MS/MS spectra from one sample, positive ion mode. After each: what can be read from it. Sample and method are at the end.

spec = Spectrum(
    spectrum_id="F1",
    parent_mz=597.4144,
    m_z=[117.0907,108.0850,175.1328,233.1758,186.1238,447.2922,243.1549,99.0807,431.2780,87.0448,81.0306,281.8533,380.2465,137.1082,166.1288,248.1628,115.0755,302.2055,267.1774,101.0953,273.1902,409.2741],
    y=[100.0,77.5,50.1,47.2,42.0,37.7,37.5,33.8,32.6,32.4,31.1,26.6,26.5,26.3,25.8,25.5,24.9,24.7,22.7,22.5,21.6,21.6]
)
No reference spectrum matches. Formula: undetermined. Low-mass fragments fit 117.0907 C6H13O2+, 115.0755 C6H11O2+, 99.0807 C6H11O+. Eluted at 525 s.

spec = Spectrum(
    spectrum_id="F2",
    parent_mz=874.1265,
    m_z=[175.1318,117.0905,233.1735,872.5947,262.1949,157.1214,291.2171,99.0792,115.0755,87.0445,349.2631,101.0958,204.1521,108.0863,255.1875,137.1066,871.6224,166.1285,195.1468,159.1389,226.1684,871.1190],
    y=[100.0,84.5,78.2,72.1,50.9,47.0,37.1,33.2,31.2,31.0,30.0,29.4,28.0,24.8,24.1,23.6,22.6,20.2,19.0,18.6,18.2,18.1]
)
Tentatively Acetoacetyl-CoA, CC(=O)CC(=O)SCCNC(=O)CCNC(=O)C(O)C(C)(C)COP(=O)(O)OP(=O)(O)OCC1OC(n2cnc3c(N)ncnc32)C(O)C1OP(=O)(O)O or a related isomer (C25H40N7O18P3S, [M+Na]+). A better scan would help confirm this. Eluted at 526 s.
Chance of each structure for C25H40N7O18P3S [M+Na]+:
- 27% Acetoacetyl-CoA, CC(=O)CC(=O)SCCNC(=O)CCNC(=O)C(O)C(C)(C)COP(=O)(O)OP(=O)(O)OCC1OC(n2cnc3c(N)ncnc32)C(O)C1OP(=O)(O)O
- 73% not listed
Annotated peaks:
- 87.0445 C4H7O2+
- 101.0958 C6H13O+
- 115.0755 C6H11O2+
- 117.0905 C6H13O2+
- 137.1066 C8H13N2+
- 157.1214 C9H17O2+
- 175.1318 C9H19O3+
- 204.1521 C9H22N3S+

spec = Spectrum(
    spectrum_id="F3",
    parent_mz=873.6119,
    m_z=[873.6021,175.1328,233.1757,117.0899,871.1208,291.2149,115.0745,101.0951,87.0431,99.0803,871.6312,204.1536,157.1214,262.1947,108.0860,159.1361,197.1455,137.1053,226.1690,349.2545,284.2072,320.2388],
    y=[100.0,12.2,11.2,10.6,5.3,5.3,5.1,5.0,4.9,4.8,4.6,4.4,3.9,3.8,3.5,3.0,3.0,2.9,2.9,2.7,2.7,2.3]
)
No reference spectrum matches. Formula: undetermined. Low-mass fragments fit 99.0803 C6H11O+, 87.0431 C4H7O2+. Eluted at 526 s.

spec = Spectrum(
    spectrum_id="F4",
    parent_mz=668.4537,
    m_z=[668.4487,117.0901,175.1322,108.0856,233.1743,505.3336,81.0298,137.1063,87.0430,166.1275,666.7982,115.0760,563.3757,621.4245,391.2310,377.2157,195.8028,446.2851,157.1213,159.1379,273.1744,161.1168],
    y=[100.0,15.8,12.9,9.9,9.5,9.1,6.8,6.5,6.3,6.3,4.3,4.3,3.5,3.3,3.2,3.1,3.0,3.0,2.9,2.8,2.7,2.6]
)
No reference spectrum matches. Formula: undetermined. Low-mass fragments fit 161.1168 C8H17O3+, 159.1379 C9H19O2+, 137.1063 C8H13N2+. Eluted at 527 s.

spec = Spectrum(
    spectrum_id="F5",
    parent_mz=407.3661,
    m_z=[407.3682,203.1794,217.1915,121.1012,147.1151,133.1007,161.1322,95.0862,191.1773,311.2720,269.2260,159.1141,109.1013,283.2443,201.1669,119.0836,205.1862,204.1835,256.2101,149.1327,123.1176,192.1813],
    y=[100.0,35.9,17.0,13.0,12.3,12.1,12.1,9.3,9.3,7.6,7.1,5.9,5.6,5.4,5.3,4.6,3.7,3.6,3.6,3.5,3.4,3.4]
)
Ion formula C30H47+; adduct and structure open. A better scan would help confirm this. Eluted at 527 s.
Annotated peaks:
- 95.0862 C7H11+
- 109.1013 C8H13+
- 121.1012 C9H13+
- 133.1007 C10H13+
- 149.1327 C11H17+
- 161.1322 C12H17+
- 203.1794 C15H23+
- 269.2260 C20H29+
- 311.2720 C23H35+ loss of C7H12
- 407.3682 C30H47+ precursor

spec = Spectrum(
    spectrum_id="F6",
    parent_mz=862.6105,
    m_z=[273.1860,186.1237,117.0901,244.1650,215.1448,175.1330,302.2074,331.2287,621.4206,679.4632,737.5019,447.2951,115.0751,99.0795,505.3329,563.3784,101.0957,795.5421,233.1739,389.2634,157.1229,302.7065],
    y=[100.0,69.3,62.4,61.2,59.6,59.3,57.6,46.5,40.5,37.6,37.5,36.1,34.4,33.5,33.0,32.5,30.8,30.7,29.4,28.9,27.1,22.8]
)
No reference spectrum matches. Formula: undetermined. Low-mass fragments fit 115.0751 C6H11O2+, 101.0957 C6H13O+. Eluted at 527 s.

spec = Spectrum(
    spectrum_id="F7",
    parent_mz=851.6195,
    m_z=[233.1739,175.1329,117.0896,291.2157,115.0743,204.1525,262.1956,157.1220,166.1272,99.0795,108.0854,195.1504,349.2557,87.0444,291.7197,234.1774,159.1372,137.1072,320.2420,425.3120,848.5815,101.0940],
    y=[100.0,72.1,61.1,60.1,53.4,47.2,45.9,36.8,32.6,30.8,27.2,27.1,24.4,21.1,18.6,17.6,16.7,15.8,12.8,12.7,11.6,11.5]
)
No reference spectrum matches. Formula: undetermined. Low-mass fragments fit 157.1220 C9H17O2+, 137.1072 C8H13N2+, 87.0444 C4H7O2+. Eluted at 527 s.

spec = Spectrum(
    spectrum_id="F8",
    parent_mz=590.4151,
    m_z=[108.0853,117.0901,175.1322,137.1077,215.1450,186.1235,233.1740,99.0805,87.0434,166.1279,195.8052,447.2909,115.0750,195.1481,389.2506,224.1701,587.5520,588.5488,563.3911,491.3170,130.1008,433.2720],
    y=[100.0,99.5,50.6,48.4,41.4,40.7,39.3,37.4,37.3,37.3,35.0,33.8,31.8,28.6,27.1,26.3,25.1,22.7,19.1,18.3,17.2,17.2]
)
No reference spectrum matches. Formula: undetermined. Low-mass fragments fit 115.0750 C6H11O2+, 99.0805 C6H11O+, 87.0434 C4H7O2+. Eluted at 528 s.
